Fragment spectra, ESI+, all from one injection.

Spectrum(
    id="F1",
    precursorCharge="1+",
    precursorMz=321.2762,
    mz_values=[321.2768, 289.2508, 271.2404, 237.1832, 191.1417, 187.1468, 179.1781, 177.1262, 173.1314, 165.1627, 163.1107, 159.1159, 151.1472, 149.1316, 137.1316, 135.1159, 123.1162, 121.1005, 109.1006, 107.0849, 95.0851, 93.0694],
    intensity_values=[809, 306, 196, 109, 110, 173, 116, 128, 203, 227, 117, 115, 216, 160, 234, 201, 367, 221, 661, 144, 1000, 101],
    label=["C21H37O2+ (precursor)", "C20H33O+ loss of CH4O", "C20H31+ loss of CH6O2", "C15H25O2+ loss of C6H12", "C13H19O+", "", "C13H23+", "C12H17O+", "C13H17+", "C12H21+", "C11H15O+", "C12H15+", "C11H19+", "C11H17+", "C10H17+", "C10H15+", "C9H15+", "C9H13+", "C8H13+", "C8H11+", "C7H11+", "C7H9+"]
)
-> Ion C21H37O2+, likely [M+H]+ of C21H36O2; structure open. Confidence 0.96. Eluted at 2098 s.

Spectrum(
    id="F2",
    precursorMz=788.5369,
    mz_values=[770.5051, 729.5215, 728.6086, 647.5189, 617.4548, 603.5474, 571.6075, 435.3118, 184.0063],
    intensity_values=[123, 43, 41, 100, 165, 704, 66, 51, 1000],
    label=["C42H75O10P+•", "", "", "C40H71O6+", "", "", "", "", ""]
)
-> Tentative composition C42H79NO10P+. Likely class: Glycerophospholipids. Confidence 0.84. Eluted at 2104 s.

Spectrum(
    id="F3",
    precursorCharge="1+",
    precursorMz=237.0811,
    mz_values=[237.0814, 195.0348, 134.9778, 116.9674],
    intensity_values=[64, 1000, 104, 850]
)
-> Reads as calcium adduct ion (CaC8H21O3S+). Confidence 0.93. Eluted at 2109 s.

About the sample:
Organism: Mus musculus
Study design: Lipidomics of mouse lungs during normal postnatal development, comparing post-natal day 7, day 14 and adult animals. Lipid fractions from a modified Folch extraction were analysed by LC-MS/MS.
Sample: strain: C57BL/6J; material: lung; method: LC-MS/MS lipidomics, HSS T3 column, Velos Orbitrap, positive mode
Study: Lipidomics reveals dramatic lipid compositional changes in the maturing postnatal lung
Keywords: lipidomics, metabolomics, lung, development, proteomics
